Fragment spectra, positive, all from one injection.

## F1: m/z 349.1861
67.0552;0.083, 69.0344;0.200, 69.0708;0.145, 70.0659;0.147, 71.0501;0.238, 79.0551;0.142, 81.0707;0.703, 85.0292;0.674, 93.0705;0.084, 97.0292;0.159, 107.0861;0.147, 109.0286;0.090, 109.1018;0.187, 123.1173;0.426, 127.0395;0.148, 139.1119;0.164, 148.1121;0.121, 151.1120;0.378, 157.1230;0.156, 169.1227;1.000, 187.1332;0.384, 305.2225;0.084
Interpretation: Mass differences fit C6H10O5 to 187.1332, C6H12O6 to 169.1227. By mass alone: 169.1227 C10H17O2+, 157.1230 C9H17O2+, 151.1120 C10H15O+, 148.1121 C10H14N+, 139.1119 C9H15O+, 127.0395 C6H7O3+, 123.1173 C9H15+, 109.1018 C8H13+, 109.0286 C6H5O2+, 107.0861 C8H11+, 97.0292 C5H5O2+, 93.0705 C7H9+, 85.0292 C4H5O2+. Energy setting: 27.5.

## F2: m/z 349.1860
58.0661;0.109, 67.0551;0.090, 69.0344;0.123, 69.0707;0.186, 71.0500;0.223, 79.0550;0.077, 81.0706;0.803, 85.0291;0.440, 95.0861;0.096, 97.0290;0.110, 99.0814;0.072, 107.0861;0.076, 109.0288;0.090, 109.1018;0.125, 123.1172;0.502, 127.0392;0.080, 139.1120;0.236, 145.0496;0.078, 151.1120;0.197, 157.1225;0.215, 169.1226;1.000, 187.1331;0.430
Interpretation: Likely formula C16H28O8 ([M+H]+, ion C16H29O8+). (p = 0.75). Energy setting: 27.5.
Peak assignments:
67.0551 = C5H7+
69.0344 = C4H5O+
69.0707 = C5H9+
71.0500 = C4H7O+
79.0550 = C6H7+
81.0706 = C6H9+
85.0291 = C4H5O2+
95.0861 = C7H11+
97.0290 = C5H5O2+
99.0814 = C6H11O+
107.0861 = C8H11+
109.0288 = C6H5O2+
109.1018 = C8H13+
123.1172 = C9H15+
127.0392 = C6H7O3+
139.1120 = C9H15O+
145.0496 = C6H9O4+
151.1120 = C10H15O+ loss of C6H14O7
157.1225 = C9H17O2+ loss of C7H12O6
169.1226 = C10H17O2+ loss of C6H12O6
187.1331 = C10H19O3+ loss of C6H10O5

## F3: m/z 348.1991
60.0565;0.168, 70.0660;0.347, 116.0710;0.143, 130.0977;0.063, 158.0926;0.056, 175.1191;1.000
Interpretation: Ion formula probably C12H26N7O5+. (p = 0.65). Energy setting: 27.5.
Peak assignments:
70.0660 = C4H8N+
116.0710 = C5H10NO2+
130.0977 = C5H12N3O+
158.0926 = C6H12N3O2+ loss of C6H14N4O3
175.1191 = C6H15N4O2+ loss of C6H11N3O3

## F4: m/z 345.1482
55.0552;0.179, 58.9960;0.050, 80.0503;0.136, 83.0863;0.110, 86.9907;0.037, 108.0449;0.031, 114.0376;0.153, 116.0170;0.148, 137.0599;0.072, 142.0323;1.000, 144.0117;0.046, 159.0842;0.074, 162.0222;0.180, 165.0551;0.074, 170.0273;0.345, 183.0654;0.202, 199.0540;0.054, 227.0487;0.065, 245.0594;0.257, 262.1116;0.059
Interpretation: Ion formula probably C15H25N2O5S+. (p = 0.73). Energy setting: 27.5.
Peak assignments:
55.0552 = C4H7+
58.9960 = C2H3S+
80.0503 = C5H6N+
83.0863 = C6H11+
114.0376 = C5H8NS+
116.0170 = C4H6NOS+
137.0599 = C8H9O2+
142.0323 = C6H8NOS+
144.0117 = C5H6NO2S+
159.0842 = C8H15OS+ loss of C7H10N2O4
162.0222 = C5H8NO3S+ loss of C10H17NO2
165.0551 = C9H9O3+ loss of C6H16N2O2S
170.0273 = C7H8NO2S+ loss of C8H17NO3
183.0654 = C9H11O4+ loss of C6H14N2OS
199.0540 = C8H11N2O2S+ loss of C7H14O3
227.0487 = C9H11N2O3S+ loss of C6H14O2
245.0594 = C9H13N2O4S+ loss of C6H12O
262.1116 = C11H20NO4S+ loss of C4H5NO

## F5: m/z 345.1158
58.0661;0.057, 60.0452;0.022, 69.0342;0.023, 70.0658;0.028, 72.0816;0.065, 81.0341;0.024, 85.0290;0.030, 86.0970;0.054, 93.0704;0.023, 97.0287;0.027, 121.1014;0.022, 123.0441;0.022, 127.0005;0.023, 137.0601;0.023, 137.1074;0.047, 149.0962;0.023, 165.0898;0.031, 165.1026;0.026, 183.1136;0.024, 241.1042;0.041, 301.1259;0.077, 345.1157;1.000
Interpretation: Mass differences fit CO2 to 301.1259. By mass alone: 165.1026 C9H13N2O+, 149.0962 C10H13O+, 137.1074 C8H13N2+, 137.0601 C8H9O2+, 123.0441 C7H7O2+, 121.1014 C9H13+, 97.0287 C5H5O2+, 93.0704 C7H9+, 86.0970 C5H12N+, 85.0290 C4H5O2+, 81.0341 C5H5O+, 70.0658 C4H8N+, 69.0342 C4H5O+. Often a marker: 86.0970 (leucine or isoleucine immonium), 70.0658 (proline immonium); isomers are possible. Energy setting: 27.5.

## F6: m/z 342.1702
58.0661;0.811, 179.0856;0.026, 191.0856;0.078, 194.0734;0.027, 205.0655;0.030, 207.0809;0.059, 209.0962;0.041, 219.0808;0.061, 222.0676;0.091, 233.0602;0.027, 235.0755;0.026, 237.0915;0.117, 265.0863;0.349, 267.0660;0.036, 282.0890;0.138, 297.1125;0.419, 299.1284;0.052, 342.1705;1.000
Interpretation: Composition C20H24NO4+; not identified further. Likely class: Aporphines. (p = 1.00). Energy setting: 27.5.
Possible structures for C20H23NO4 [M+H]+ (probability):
Magnoflorine, COc1cc2c3c(c1[O-])-c1c(ccc(OC)c1O)CC3[N+](C)(C)CC2: 0.30
something else: 0.70
Peak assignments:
58.0661 = C3H8N+
191.0856 = C15H11+ loss of C5H13NO4
207.0809 = C15H11O+ loss of C5H13NO3
209.0962 = C15H13O+ loss of C5H11NO3
222.0676 = C15H10O2+•
237.0915 = C16H13O2+ loss of C4H11NO2
265.0863 = C17H13O3+ loss of C3H11NO
282.0890 = C17H14O4+•
297.1125 = C18H17O4+ loss of C2H7N
299.1284 = C18H19O4+ loss of C2H5N
342.1705 = C20H24NO4+ (precursor)

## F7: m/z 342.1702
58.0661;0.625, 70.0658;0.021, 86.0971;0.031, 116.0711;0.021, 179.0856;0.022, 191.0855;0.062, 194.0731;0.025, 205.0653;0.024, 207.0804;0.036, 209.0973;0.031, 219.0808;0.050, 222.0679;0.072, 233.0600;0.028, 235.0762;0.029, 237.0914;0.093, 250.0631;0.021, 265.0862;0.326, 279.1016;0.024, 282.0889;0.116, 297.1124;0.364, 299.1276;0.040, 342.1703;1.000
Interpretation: Composition C20H24NO4+; not identified further. Likely class: Aporphines. (p = 1.00). Energy setting: 27.5.
Possible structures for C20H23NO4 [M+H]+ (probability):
Magnoflorine, COc1cc2c3c(c1[O-])-c1c(ccc(OC)c1O)CC3[N+](C)(C)CC2: 0.30
something else: 0.70
Peak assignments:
58.0661 = C3H8N+
86.0971 = C5H12N+
191.0855 = C15H11+ loss of C5H13NO4
207.0804 = C15H11O+ loss of C5H13NO3
209.0973 = C15H13O+ loss of C5H11NO3
222.0679 = C15H10O2+•
237.0914 = C16H13O2+ loss of C4H11NO2
265.0862 = C17H13O3+ loss of C3H11NO
282.0889 = C17H14O4+•
297.1124 = C18H17O4+ loss of C2H7N
299.1276 = C18H19O4+ loss of C2H5N
342.1703 = C20H24NO4+ (precursor)

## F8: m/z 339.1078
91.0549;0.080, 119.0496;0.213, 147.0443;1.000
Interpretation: [M+H]+ of C16H18O8; best candidate, uncertain: O=C(C=Cc1ccc(O)cc1)OC1CC(O)(C(=O)O)CC(O)C1O. (p = 0.51). Energy setting: 27.5.
Possible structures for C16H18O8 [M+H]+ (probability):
O=C(C=Cc1ccc(O)cc1)OC1CC(O)(C(=O)O)CC(O)C1O: 0.51
4-P-Coumaroylquinic acid, O=C(C=Cc1ccc(O)cc1)OC1C(O)CC(O)(C(=O)O)CC1O: 0.12
something else: 0.37
Peak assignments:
91.0549 = C7H7+
119.0496 = C8H7O+
147.0443 = C9H7O2+ loss of C7H12O6

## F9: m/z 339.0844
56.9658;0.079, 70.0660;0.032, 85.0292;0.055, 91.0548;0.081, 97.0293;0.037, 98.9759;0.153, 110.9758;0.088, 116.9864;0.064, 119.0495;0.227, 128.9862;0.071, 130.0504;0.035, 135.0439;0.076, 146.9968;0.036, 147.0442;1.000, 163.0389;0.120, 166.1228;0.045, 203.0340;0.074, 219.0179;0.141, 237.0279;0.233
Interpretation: By mass alone: 91.0548 C7H7+, 85.0292 C4H5O2+. Energy setting: 27.5.

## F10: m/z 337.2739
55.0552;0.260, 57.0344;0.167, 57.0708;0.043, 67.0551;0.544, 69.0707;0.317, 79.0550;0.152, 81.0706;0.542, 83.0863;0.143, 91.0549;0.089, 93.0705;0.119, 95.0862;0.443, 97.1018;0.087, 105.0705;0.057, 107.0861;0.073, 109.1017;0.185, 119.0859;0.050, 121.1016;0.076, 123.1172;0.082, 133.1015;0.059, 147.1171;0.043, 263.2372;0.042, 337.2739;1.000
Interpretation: Likely the lipid MG 18:2 (C21H38O4, [M+H-H2O]+). (p = 0.70). Energy setting: 27.5.
Peak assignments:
55.0552 = C4H7+
57.0344 = C3H5O+
57.0708 = C4H9+
67.0551 = C5H7+
69.0707 = C5H9+
79.0550 = C6H7+
81.0706 = C6H9+
83.0863 = C6H11+
91.0549 = C7H7+
93.0705 = C7H9+
95.0862 = C7H11+
97.1018 = C7H13+
105.0705 = C8H9+
107.0861 = C8H11+
109.1017 = C8H13+
119.0859 = C9H11+
121.1016 = C9H13+
123.1172 = C9H15+
133.1015 = C10H13+
147.1171 = C11H15+ loss of C10H22O3
263.2372 = C18H31O+ loss of C3H6O2
337.2739 = C21H37O3+ (precursor)

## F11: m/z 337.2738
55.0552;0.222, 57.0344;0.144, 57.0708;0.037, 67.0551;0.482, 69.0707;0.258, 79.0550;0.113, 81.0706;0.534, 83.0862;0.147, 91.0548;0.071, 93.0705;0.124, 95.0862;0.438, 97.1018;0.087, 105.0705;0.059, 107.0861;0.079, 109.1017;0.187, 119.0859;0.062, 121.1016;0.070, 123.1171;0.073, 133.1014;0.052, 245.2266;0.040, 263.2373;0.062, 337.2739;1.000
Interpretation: Likely the lipid MG 18:2 (C21H38O4, [M+H-H2O]+). (p = 0.70). Energy setting: 27.5.
Peak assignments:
55.0552 = C4H7+
57.0344 = C3H5O+
57.0708 = C4H9+
67.0551 = C5H7+
69.0707 = C5H9+
79.0550 = C6H7+
81.0706 = C6H9+
83.0862 = C6H11+
91.0548 = C7H7+
93.0705 = C7H9+
95.0862 = C7H11+
97.1018 = C7H13+
105.0705 = C8H9+
107.0861 = C8H11+
109.1017 = C8H13+
119.0859 = C9H11+
121.1016 = C9H13+
123.1171 = C9H15+
133.1014 = C10H13+
245.2266 = C18H29+ loss of C3H8O3
263.2373 = C18H31O+ loss of C3H6O2
337.2739 = C21H37O3+ (precursor)

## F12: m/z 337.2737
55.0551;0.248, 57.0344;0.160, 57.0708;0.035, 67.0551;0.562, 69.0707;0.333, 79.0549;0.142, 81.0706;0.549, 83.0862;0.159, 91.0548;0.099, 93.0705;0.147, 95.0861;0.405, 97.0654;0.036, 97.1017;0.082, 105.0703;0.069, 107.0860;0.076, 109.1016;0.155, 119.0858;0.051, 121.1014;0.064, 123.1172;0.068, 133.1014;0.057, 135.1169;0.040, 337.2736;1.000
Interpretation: Likely the lipid MG 18:2 (C21H38O4, [M+H-H2O]+). (p = 0.70). Energy setting: 27.5.
Peak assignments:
55.0551 = C4H7+
57.0344 = C3H5O+
57.0708 = C4H9+
67.0551 = C5H7+
69.0707 = C5H9+
79.0549 = C6H7+
81.0706 = C6H9+
83.0862 = C6H11+
91.0548 = C7H7+
93.0705 = C7H9+
95.0861 = C7H11+
97.0654 = C6H9O+
97.1017 = C7H13+
105.0703 = C8H9+
107.0860 = C8H11+
109.1016 = C8H13+
119.0858 = C9H11+
121.1014 = C9H13+
123.1172 = C9H15+
133.1014 = C10H13+
135.1169 = C10H15+
337.2736 = C21H37O3+ (precursor)

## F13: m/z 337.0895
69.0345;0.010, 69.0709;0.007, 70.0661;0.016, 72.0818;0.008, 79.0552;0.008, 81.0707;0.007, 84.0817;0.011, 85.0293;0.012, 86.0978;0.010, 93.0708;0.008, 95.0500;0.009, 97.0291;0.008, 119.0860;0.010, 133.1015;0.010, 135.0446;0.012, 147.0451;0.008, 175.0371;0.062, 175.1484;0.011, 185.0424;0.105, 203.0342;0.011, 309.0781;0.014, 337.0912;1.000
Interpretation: Mass differences fit C6H10O5 to 175.0371. By mass alone: 133.1015 C10H13+, 119.0860 C9H11+, 97.0291 C5H5O2+. Energy setting: 27.5.

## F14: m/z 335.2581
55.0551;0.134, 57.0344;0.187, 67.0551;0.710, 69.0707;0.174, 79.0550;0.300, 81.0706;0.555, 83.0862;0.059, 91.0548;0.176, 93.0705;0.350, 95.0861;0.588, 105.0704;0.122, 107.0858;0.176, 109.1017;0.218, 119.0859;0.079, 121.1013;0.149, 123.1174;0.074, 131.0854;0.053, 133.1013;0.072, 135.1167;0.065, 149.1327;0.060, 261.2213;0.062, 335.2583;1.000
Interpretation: A weak lead: MG 18:3, C21H36O4, [M+H-H2O]+. (p = 0.60). Energy setting: 27.5.
Peak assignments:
55.0551 = C4H7+
57.0344 = C3H5O+
67.0551 = C5H7+
69.0707 = C5H9+
79.0550 = C6H7+
81.0706 = C6H9+
83.0862 = C6H11+
91.0548 = C7H7+
93.0705 = C7H9+
95.0861 = C7H11+
105.0704 = C8H9+
107.0858 = C8H11+
109.1017 = C8H13+
119.0859 = C9H11+
121.1013 = C9H13+
123.1174 = C9H15+
131.0854 = C10H11+
133.1013 = C10H13+
135.1167 = C10H15+
149.1327 = C11H17+ loss of C10H18O3
261.2213 = C18H29O+ loss of C3H6O2
335.2583 = C21H35O3+ (precursor)

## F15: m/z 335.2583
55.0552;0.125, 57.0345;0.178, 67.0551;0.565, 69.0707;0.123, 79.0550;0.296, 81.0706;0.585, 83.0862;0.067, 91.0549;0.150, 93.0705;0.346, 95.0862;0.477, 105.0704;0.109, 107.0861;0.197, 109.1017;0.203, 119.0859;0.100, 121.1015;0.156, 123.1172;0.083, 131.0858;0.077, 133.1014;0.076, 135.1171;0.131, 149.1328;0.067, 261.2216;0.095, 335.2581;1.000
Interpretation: A weak lead: MG 18:3, C21H36O4, [M+H-H2O]+. (p = 0.60). Energy setting: 27.5.
Peak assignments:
55.0552 = C4H7+
57.0345 = C3H5O+
67.0551 = C5H7+
69.0707 = C5H9+
79.0550 = C6H7+
81.0706 = C6H9+
83.0862 = C6H11+
91.0549 = C7H7+
93.0705 = C7H9+
95.0862 = C7H11+
105.0704 = C8H9+
107.0861 = C8H11+
109.1017 = C8H13+
119.0859 = C9H11+
121.1015 = C9H13+
123.1172 = C9H15+
131.0858 = C10H11+
133.1014 = C10H13+
135.1171 = C10H15+
149.1328 = C11H17+ loss of C10H18O3
261.2216 = C18H29O+ loss of C3H6O2
335.2581 = C21H35O3+ (precursor)

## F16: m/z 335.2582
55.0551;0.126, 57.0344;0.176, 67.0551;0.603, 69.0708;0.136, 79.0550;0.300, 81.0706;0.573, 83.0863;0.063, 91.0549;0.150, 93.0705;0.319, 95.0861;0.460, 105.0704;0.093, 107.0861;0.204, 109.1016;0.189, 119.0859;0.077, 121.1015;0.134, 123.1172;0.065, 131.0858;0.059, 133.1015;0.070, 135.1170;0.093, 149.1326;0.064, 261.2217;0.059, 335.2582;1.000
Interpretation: A weak lead: MG 18:3, C21H36O4, [M+H-H2O]+. (p = 0.60). Energy setting: 27.5.
Peak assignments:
55.0551 = C4H7+
57.0344 = C3H5O+
67.0551 = C5H7+
69.0708 = C5H9+
79.0550 = C6H7+
81.0706 = C6H9+
83.0863 = C6H11+
91.0549 = C7H7+
93.0705 = C7H9+
95.0861 = C7H11+
105.0704 = C8H9+
107.0861 = C8H11+
109.1016 = C8H13+
119.0859 = C9H11+
121.1015 = C9H13+
123.1172 = C9H15+
131.0858 = C10H11+
133.1015 = C10H13+
135.1170 = C10H15+
149.1326 = C11H17+ loss of C10H18O3
261.2217 = C18H29O+ loss of C3H6O2
335.2582 = C21H35O3+ (precursor)

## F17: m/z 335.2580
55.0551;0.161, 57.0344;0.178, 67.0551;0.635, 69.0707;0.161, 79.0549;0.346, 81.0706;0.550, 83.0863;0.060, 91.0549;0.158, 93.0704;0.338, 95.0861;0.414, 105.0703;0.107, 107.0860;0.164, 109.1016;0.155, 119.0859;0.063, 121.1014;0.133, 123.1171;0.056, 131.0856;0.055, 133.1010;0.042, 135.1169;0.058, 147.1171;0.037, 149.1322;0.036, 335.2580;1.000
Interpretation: A weak lead: MG 18:3, C21H36O4, [M+H-H2O]+. (p = 0.60). Energy setting: 27.5.
Peak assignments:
55.0551 = C4H7+
57.0344 = C3H5O+
67.0551 = C5H7+
69.0707 = C5H9+
79.0549 = C6H7+
81.0706 = C6H9+
83.0863 = C6H11+
91.0549 = C7H7+
93.0704 = C7H9+
95.0861 = C7H11+
105.0703 = C8H9+
107.0860 = C8H11+
109.1016 = C8H13+
119.0859 = C9H11+
121.1014 = C9H13+
123.1171 = C9H15+
131.0856 = C10H11+
133.1010 = C10H13+
135.1169 = C10H15+
147.1171 = C11H15+ loss of C10H20O3
149.1322 = C11H17+ loss of C10H18O3
335.2580 = C21H35O3+ (precursor)

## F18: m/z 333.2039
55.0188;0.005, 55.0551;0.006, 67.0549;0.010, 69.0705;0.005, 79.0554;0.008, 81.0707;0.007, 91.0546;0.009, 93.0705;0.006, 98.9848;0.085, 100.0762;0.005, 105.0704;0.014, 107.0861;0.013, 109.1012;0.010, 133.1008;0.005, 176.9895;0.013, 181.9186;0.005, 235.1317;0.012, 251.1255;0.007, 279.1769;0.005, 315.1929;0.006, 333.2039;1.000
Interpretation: Ion formula probably C18H30NaO4+. (p = 0.51). Energy setting: 27.5.
Peak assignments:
55.0188 = C3H3O+
55.0551 = C4H7+
67.0549 = C5H7+
69.0705 = C5H9+
79.0554 = C6H7+
81.0707 = C6H9+
91.0546 = C7H7+
93.0705 = C7H9+
105.0704 = C8H9+
107.0861 = C8H11+
109.1012 = C8H13+
133.1008 = C10H13+
235.1317 = C12H20NaO3+ loss of C6H10O
251.1255 = C12H20NaO4+ loss of C6H10
315.1929 = C18H28NaO3+ loss of H2O
333.2039 = C18H30NaO4+ (precursor)

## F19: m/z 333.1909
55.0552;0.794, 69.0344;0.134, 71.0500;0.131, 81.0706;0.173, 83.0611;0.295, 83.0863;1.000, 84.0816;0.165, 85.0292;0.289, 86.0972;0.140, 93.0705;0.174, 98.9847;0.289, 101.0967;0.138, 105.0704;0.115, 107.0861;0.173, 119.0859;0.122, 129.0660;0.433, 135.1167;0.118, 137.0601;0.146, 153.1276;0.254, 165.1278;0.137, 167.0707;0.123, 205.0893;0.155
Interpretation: Mass differences fit C6H12O6 to 153.1276. By mass alone: 165.1278 C11H17O+, 153.1276 C10H17O+, 135.1167 C10H15+, 129.0660 C5H9N2O2+, 119.0859 C9H11+, 107.0861 C8H11+, 105.0704 C8H9+, 101.0967 C6H13O+, 93.0705 C7H9+, 86.0972 C5H12N+, 85.0292 C4H5O2+, 83.0863 C6H11+, 83.0611 C4H7N2+, 81.0706 C6H9+. Energy setting: 27.5.

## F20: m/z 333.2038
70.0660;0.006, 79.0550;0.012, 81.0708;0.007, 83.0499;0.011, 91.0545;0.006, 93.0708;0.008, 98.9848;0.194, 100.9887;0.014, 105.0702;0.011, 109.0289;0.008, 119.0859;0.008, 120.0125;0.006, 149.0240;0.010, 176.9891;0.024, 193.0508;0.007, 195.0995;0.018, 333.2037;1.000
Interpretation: Ion formula probably C18H30NaO4+. (p = 0.51). Energy setting: 27.5.
Peak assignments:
79.0550 = C6H7+
83.0499 = C5H7O+
93.0708 = C7H9+
105.0702 = C8H9+
109.0289 = C6H5O2+
119.0859 = C9H11+
195.0995 = C9H16NaO3+ loss of C9H14O
333.2037 = C18H30NaO4+ (precursor)

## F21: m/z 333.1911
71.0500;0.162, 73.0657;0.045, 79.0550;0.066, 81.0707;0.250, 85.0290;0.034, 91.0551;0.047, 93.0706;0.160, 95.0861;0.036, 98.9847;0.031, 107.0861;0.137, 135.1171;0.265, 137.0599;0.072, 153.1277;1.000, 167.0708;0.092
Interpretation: Likely formula C16H28O7 ([M+H]+, ion C16H29O7+). (p = 0.86). Energy setting: 27.5.
Peak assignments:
71.0500 = C4H7O+
73.0657 = C4H9O+
79.0550 = C6H7+
81.0707 = C6H9+
91.0551 = C7H7+
93.0706 = C7H9+
107.0861 = C8H11+
135.1171 = C10H15+ loss of C6H14O7
137.0599 = C8H9O2+ loss of C8H20O5
153.1277 = C10H17O+ loss of C6H12O6
167.0708 = C9H11O3+ loss of C7H18O4

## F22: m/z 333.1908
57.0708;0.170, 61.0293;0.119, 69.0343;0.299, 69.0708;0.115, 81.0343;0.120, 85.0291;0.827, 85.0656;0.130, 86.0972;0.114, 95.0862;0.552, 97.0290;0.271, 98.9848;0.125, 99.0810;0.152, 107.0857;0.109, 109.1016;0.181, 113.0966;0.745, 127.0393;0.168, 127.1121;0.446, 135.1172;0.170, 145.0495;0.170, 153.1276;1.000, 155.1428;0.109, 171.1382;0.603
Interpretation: Mass differences fit C6H10O5 to 171.1382, C6H12O6 to 153.1276. By mass alone: 171.1382 C10H19O2+, 153.1276 C10H17O+, 135.1172 C10H15+, 127.1121 C8H15O+, 127.0393 C6H7O3+, 113.0966 C7H13O+, 109.1016 C8H13+, 107.0857 C8H11+, 99.0810 C6H11O+, 97.0290 C5H5O2+, 95.0862 C7H11+, 86.0972 C5H12N+, 85.0656 C5H9O+, 85.0291 C4H5O2+, 81.0343 C5H5O+. Energy setting: 27.5.

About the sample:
Source given for the study: Zanthoxylum armatum
Acquired on: Q Exactive
Study: Reference metabolome of Zanthoxylum armatum, several tissues, redundant spectra removed
